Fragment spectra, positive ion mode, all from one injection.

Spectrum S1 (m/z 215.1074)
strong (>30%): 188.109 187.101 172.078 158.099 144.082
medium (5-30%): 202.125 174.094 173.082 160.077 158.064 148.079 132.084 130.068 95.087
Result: Fragments with one fitting formula: 144.082 C10H10N+. tR 354 s.

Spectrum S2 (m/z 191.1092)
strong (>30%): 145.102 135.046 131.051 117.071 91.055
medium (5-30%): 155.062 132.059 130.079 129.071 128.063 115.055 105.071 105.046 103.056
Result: Losses from the precursor: C4H8 to 135.046. Fragments with one fitting formula: 115.055 C9H7+. tR 360 s.

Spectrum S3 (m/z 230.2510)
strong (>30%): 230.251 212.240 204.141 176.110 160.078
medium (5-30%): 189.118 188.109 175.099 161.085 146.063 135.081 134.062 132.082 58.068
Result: Losses from the precursor: H2O to 212.240. tR 367 s.

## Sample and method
Source given for the study: food metagenome
Mass spectrometer: maXis
Preparation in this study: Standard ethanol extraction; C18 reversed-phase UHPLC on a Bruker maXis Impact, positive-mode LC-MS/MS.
Extract: ethanol
Material: Philadelphia cream cheese
Method: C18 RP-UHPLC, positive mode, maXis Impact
Study: GFOP - Food - Plate10 complex condiments
